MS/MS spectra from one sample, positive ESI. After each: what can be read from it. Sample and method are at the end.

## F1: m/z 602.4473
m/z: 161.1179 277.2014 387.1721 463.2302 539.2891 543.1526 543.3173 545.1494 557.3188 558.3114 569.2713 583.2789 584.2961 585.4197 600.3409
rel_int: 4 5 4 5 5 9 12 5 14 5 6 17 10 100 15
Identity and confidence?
Likely formula C29H60O11 ([M+NH4]+, ion C29H64NO11+). Likely class: Organooxygen compounds. This scan alone may not settle the call. Retention 6.9 min.
Candidates for C29H60O11 [M+NH4]+, with the chance of each: CC(O)COC(C)COC(C)COC(C)COC(C)COC(C)COC(C)COC(C)COC(C)COCCO (in silico): 0.08; CCOCC(O)COC(C)COC(C)COC(C)COC(C)COC(C)COC(C)COC(C)COC(C)CO: 0.04; none of these: 0.88
Fragment ions: 585.4197: C29H61O11+; 277.2014: C14H29O5+; 161.1179: C8H17O3+

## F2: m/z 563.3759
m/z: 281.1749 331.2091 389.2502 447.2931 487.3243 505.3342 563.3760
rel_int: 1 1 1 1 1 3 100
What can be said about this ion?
[M+Na]+ of C27H56O10, probably PPG (9), CC(O)COC(C)COC(C)COC(C)COC(C)COC(C)COC(C)COC(C)COC(C)CO. Likely class: Organooxygen compounds. This ion alone may not settle the call. Retention 6.9 min.
Fragment ions: 563.3760: C27H56NaO10+ (precursor); 447.2931: C21H44NaO8+; 389.2502: C18H38NaO7+; 331.2091: C15H32NaO6+; 281.1749: C16H25O4+

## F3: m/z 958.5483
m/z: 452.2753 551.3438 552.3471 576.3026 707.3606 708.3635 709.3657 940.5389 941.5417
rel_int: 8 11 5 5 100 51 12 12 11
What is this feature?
Likely formula C48H75N7O13 ([M+H]+, ion C48H76N7O13+). This scan alone may not settle the call. Retention 6.9 min.
Fragment ions: 941.5417: C48H75N7O12+•; 940.5389: C48H74N7O12+; 708.3635: C39H52N2O10+•

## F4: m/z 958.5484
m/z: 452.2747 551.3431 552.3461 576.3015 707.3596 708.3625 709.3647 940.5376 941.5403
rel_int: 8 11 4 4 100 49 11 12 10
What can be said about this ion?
Likely formula C48H75N7O13 ([M+H]+, ion C48H76N7O13+). This scan alone may not settle the call. Retention 7.1 min.
Fragment ions: 940.5376: C48H74N7O12+

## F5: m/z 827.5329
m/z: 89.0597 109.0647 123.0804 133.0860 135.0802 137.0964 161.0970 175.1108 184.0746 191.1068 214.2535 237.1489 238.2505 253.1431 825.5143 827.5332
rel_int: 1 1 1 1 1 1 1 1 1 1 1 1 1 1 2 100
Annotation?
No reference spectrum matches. No confident formula. Low-mass fragments fit 137.0964 C9H13O+, 135.0802 C9H11O+, 133.0860 C6H13O3+, 123.0804 C8H11O+, 109.0647 C7H9O+, 89.0597 C4H9O2+. Possible markers: 133.0860 (polyethylene glycol unit), 89.0597 (polyethylene glycol unit). Retention 7.0 min.

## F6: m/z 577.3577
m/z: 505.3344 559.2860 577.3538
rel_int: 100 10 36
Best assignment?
Best ion formula, uncertain: C27H54NaO11+. This scan alone may not settle the call. Retention 6.8 min.
Candidates for C27H54O11 [M+Na]+, with the chance of each: CCCCCCCCOCCOCCOCCOCCOCCOCCOCCOCCOCCC(=O)O: 0.32; none of these: 0.68

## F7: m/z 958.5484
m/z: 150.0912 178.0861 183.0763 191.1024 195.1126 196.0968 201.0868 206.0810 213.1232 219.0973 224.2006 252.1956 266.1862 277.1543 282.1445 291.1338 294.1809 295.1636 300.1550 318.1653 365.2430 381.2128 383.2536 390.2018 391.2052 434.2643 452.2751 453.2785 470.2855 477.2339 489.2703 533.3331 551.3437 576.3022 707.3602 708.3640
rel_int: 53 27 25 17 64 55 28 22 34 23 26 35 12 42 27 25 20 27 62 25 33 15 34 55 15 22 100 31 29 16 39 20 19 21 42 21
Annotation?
Tentatively Thalabetaospiramide A, CCCCCCC=CCC(=O)NC(CO)C(=O)NC(C(=O)NC(CO)C(O)CC(=O)NC(C(=O)NC1C=CC(=O)NC(C(C)C)C(=O)N(C)C(Cc2ccc(O)cc2)C(=O)OC1)C(C)C)C(C)C or a related isomer (C48H75N7O13, [M+H]+). Likely class: Peptidomimetics. Retention 7.1 min.
Candidates for C48H75N7O13 [M+H]+, with the chance of each: Thalabetaospiramide A, CCCCCCC=CCC(=O)NC(CO)C(=O)NC(C(=O)NC(CO)C(O)CC(=O)NC(C(=O)NC1C=CC(=O)NC(C(C)C)C(=O)N(C)C(Cc2ccc(O)cc2)C(=O)OC1)C(C)C)C(C)C: 0.10; none of these: 0.90
Fragment ions: 294.1809: C15H24N3O3+; 277.1543: C15H21N2O3+; 266.1862: C14H24N3O2+; 252.1956: C15H26NO2+; 224.2006: C14H26NO+; 219.0973: C8H15N2O5+; 213.1232: C10H17N2O3+; 206.0810: C11H12NO3+; 201.0868: C8H13N2O4+; 196.0968: C10H14NO3+; 195.1126: C10H15N2O2+; 191.1024: C7H15N2O4+; 183.0763: C8H11N2O3+; 178.0861: C10H12NO2+; 150.0912: C9H12NO+

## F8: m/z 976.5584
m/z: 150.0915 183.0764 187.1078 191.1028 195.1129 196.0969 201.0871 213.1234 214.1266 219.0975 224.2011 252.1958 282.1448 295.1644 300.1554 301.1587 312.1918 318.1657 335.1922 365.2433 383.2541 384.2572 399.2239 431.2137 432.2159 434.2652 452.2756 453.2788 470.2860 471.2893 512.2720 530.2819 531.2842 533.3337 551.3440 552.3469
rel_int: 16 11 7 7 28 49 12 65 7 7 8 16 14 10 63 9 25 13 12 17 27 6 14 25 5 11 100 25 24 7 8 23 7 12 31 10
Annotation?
Best ion formula, uncertain: C48H78N7O14+. This ion alone may not settle the call. Retention 6.9 min.
Fragment ions: 399.2239: C18H31N4O6+; 335.1922: C13H27N4O6+; 295.1644: C15H23N2O4+; 252.1958: C15H26NO2+; 224.2011: C14H26NO+; 213.1234: C10H17N2O3+; 196.0969: C10H14NO3+; 195.1129: C10H15N2O2+; 187.1078: C8H15N2O3+; 183.0764: C8H11N2O3+; 150.0915: C9H12NO+

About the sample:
Instrument: LTQ Orbitrap Elite
Run type: blank
Method: HCD 25 fragmentation
Project: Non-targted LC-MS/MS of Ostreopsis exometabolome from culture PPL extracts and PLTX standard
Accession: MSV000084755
